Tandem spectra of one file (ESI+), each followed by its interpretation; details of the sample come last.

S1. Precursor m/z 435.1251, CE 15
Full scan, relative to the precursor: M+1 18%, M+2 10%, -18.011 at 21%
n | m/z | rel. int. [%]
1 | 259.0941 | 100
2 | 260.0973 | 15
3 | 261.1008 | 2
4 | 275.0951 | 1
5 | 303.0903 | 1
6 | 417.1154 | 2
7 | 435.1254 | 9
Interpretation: Losses from the precursor: C6H8O6 to 259.0941. Ranked ion formulas (unconfirmed): C16H23N2O12+ (94% of fragment height). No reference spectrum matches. Eluted at 3.8 min.

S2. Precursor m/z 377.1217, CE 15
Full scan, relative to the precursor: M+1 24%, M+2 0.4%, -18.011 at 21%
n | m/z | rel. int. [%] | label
1 | 105.0695 | 13 | C8H9+
2 | 117.0706 | 100 | C9H9+
3 | 119.0862 | 43 | C9H11+
4 | 131.0854 | 16 | C10H11+
5 | 141.0181 | 8 | C6H5O4+
6 | 145.0634 | 12 | 
7 | 145.1004 | 16 | C11H13+
8 | 155.0869 | 14 | C12H11+
9 | 159.1166 | 98 | C12H15+
10 | 173.0607 | 10 | C11H9O2+
11 | 173.0961 | 52 | C12H13O+
12 | 174.0984 | 9 | 
13 | 177.1276 | 47 | C12H17O+
14 | 219.1028 | 11 | C13H15O3+
Interpretation: Tentative composition C19H21O8+. This ion alone may not settle the call. Confidence 0.54. Eluted at 3.9 min.

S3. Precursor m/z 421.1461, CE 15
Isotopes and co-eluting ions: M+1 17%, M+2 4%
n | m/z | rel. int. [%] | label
1 | 229.0536 | 4 | C6H13O9+
2 | 245.1146 | 47 | C13H18NaO3+
3 | 246.1181 | 5 | 
4 | 259.0946 | 61 | C13H16NaO4+
5 | 260.0996 | 6 | 
6 | 287.1223 | 4 | 
7 | 287.1288 | 6 | C17H19O4+
8 | 311.1225 | 5 | 
9 | 317.0714 | 10 | 
10 | 375.1388 | 5 | C18H24NaO7+ (loss of CH2O2)
11 | 403.1353 | 10 | C19H24NaO8+ (loss of H2O)
12 | 403.1448 | 5 | 
13 | 404.1385 | 5 | 
14 | 421.1464 | 100 | C19H26NaO9+ (precursor)
Interpretation: C19H26NaO9+; most likely C19H26O9 as [M+Na]+. No structure assigned. A better scan would help confirm this. Confidence 0.75. Eluted at 4.2 min.

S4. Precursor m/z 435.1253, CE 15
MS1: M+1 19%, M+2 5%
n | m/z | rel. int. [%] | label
1 | 259.0941 | 100 | C13H16NaO4+
2 | 260.0972 | 17 | 
3 | 261.0986 | 2 | 
4 | 325.1046 | 2 | 
5 | 435.1250 | 12 | C19H24NaO10+ (precursor)
Interpretation: Tentative composition C19H24NaO10+. A better scan would help confirm this. Confidence 0.79. Eluted at 4.4 min.

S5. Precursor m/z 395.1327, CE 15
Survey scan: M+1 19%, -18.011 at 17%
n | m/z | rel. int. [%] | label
1 | 107.0498 | 6 | C7H7O+
2 | 115.0542 | 6 | C9H7+
3 | 117.0703 | 54 | C9H9+
4 | 118.0735 | 5 | 
5 | 130.0791 | 3 | 
6 | 141.0168 | 3 | 
7 | 145.1015 | 58 | C11H13+
8 | 146.1037 | 7 | 
9 | 159.1170 | 3 | 
10 | 163.0769 | 8 | C10H11O2+
11 | 173.0966 | 4 | C12H13O+
12 | 191.1066 | 100 | C12H15O2+
13 | 192.1100 | 12 | 
14 | 219.1013 | 8 | C13H15O3+
Interpretation: C19H23O9+; most likely C19H22O9 as [M+H]+. No structure assigned. Confidence 0.71. Eluted at 4.4 min.

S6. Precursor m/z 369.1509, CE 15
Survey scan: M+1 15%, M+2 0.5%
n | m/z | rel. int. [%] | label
1 | 105.0695 | 2 | 
2 | 135.1172 | 2 | 
3 | 153.1389 | 2 | 
4 | 162.9991 | 3 | C6H4NaO4+
5 | 182.0163 | 2 | 
6 | 193.1197 | 64 | C10H18NaO2+
7 | 194.1237 | 10 | 
8 | 199.0215 | 12 | C6H8NaO6+
9 | 200.0253 | 4 | 
10 | 233.9373 | 1 | 
11 | 310.9458 | 2 | 
12 | 313.1831 | 2 | 
13 | 318.7383 | 2 | 
14 | 369.1505 | 100 | C16H26NaO8+ (precursor)
Interpretation: C16H26NaO8+; most likely C16H26O8 as [M+Na]+. No structure assigned. Confidence 0.90. Eluted at 4.6 min.

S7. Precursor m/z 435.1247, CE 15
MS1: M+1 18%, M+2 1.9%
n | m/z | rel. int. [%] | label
1 | 135.1181 | 2 | 
2 | 145.1074 | 2 | 
3 | 259.0938 | 66 | C13H16NaO4+
4 | 260.0988 | 5 | 
5 | 301.1017 | 12 | 
6 | 302.1098 | 3 | 
7 | 325.1058 | 7 | C17H18NaO5+
8 | 327.1105 | 2 | 
9 | 353.0963 | 3 | 
10 | 355.1130 | 6 | C18H20NaO6+ (loss of CH4O4)
11 | 359.1100 | 2 | 
12 | 389.1209 | 2 | 
13 | 417.1165 | 10 | C19H22NaO9+ (loss of H2O)
14 | 435.1242 | 100 | C19H24NaO10+ (precursor)
Interpretation: C19H24NaO10+; most likely C19H24O10 as [M+Na]+. No structure assigned. This ion alone may not settle the call. Confidence 0.85. Eluted at 4.6 min.

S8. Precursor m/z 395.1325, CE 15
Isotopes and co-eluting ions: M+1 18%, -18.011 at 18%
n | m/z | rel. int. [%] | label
1 | 105.0711 | 3 | 
2 | 115.0550 | 2 | 
3 | 117.0704 | 32 | C9H9+
4 | 118.0711 | 3 | 
5 | 118.0763 | 3 | 
6 | 130.0768 | 3 | 
7 | 141.0196 | 2 | 
8 | 145.1012 | 41 | C11H13+
9 | 146.1048 | 8 | 
10 | 155.0854 | 1 | 
11 | 163.0766 | 1 | 
12 | 173.0968 | 6 | C12H13O+
13 | 191.1066 | 100 | C12H15O2+
14 | 192.1102 | 15 | 
Interpretation: C19H23O9+; most likely C19H22O9 as [M+H]+. No structure assigned. Confidence 0.71. Eluted at 4.7 min.

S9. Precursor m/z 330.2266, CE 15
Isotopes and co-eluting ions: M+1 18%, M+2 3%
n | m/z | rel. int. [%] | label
1 | 107.0862 | 11 | C8H11+
2 | 117.0721 | 10 | 
3 | 128.0643 | 10 | 
4 | 129.0702 | 15 | C10H9+
5 | 141.1275 | 100 | C9H17O+
6 | 144.0215 | 10 | 
7 | 144.1034 | 9 | C7H14NO2+
8 | 145.1005 | 22 | C11H13+
9 | 157.0323 | 11 | 
10 | 169.1237 | 26 | C10H17O2+
11 | 188.0530 | 11 | 
12 | 253.1043 | 10 | 
13 | 287.0891 | 45 | 
14 | 330.2301 | 21 | C17H32NO5+ (precursor)
Interpretation: Tentative composition C17H32NO5+. Confidence 0.60. Eluted at 4.7 min.

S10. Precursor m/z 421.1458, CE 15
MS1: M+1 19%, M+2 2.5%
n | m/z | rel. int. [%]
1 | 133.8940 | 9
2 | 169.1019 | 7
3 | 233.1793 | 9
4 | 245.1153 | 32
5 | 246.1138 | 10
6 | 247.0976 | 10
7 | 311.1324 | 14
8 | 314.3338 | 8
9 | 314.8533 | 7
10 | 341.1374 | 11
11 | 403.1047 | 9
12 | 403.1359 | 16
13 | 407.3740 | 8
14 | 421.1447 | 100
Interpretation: Tentative composition C19H26NaO9+. A better scan would help confirm this. Eluted at 4.7 min.

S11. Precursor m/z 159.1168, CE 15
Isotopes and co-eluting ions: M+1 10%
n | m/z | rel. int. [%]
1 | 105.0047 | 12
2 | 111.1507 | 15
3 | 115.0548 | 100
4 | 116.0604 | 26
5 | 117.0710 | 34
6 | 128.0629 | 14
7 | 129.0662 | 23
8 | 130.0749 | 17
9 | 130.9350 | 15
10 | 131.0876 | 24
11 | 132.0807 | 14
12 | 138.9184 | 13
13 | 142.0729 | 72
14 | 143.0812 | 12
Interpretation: Tentative composition C12H15+. A better scan would help confirm this. Much of the strong signal is not assigned to this ion. Eluted at 4.8 min.

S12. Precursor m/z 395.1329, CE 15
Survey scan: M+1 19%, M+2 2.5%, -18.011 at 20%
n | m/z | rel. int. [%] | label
1 | 105.0692 | 4 | 
2 | 115.0547 | 5 | C9H7+
3 | 117.0703 | 37 | C9H9+
4 | 118.0759 | 3 | 
5 | 128.0624 | 2 | 
6 | 143.0850 | 4 | C11H11+
7 | 145.1015 | 47 | C11H13+
8 | 146.1041 | 8 | 
9 | 147.1093 | 2 | 
10 | 163.0789 | 2 | 
11 | 173.0938 | 6 | 
12 | 191.1070 | 100 | C12H15O2+
13 | 192.1111 | 19 | 
14 | 219.1015 | 3 | 
Interpretation: C19H23O9+; most likely C19H22O9 as [M+H]+. No structure assigned. Confidence 0.71. Eluted at 4.9 min.

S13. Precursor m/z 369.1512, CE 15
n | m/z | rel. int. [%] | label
1 | 160.0057 | 11 | 
2 | 165.0575 | 16 | 
3 | 180.9589 | 12 | 
4 | 182.9215 | 12 | 
5 | 193.0582 | 10 | 
6 | 193.1206 | 100 | C10H18NaO2+
7 | 199.0213 | 27 | C6H8NaO6+
8 | 209.0253 | 9 | C4H10NaO8+
9 | 217.0295 | 13 | 
10 | 217.0360 | 23 | C8H9O7+
11 | 233.0099 | 11 | 
12 | 295.1385 | 18 | C12H23O8+ (loss of C4H3Na)
13 | 311.1254 | 10 | 
14 | 369.1489 | 57 | C16H26NaO8+ (precursor)
Interpretation: Tentative composition C16H26NaO8+. A better scan would help confirm this. Confidence 0.82. Eluted at 4.9 min.

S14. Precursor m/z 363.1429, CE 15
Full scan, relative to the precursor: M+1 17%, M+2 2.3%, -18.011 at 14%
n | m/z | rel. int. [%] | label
1 | 115.0509 | 6 | 
2 | 117.0705 | 28 | C9H9+
3 | 130.0789 | 6 | 
4 | 157.0352 | 6 | C3H9O7+
5 | 159.0330 | 12 | 
6 | 159.1171 | 100 | C12H15+
7 | 160.1218 | 21 | 
8 | 162.9751 | 6 | 
9 | 170.0477 | 6 | 
10 | 210.2610 | 8 | 
11 | 229.0504 | 20 | C13H9O4+
12 | 283.1732 | 10 | 
13 | 303.0871 | 11 | C16H15O6+ (loss of C3H8O)
14 | 318.9838 | 10 | 
Interpretation: The ion is C19H23O7+. A better scan would help confirm this. Confidence 0.96. Eluted at 5.1 min.

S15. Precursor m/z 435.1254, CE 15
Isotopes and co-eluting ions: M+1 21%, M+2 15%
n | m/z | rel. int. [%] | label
1 | 180.9130 | 7 | 
2 | 208.2011 | 6 | 
3 | 208.8010 | 5 | 
4 | 215.0758 | 6 | C6H15O8+
5 | 217.0915 | 6 | 
6 | 232.0209 | 6 | 
7 | 238.8562 | 6 | 
8 | 259.0930 | 38 | C13H16NaO4+
9 | 301.1053 | 10 | 
10 | 325.1031 | 21 | C17H18NaO5+
11 | 355.1175 | 10 | C18H20NaO6+ (loss of CH4O4)
12 | 377.0888 | 5 | 
13 | 402.1236 | 6 | 
14 | 435.1261 | 100 | C19H24NaO10+ (precursor)
Interpretation: Tentative composition C19H24NaO10+. Confidence 0.52. Eluted at 5.2 min.

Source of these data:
Acquired on: Waters SYNAPT G2-S
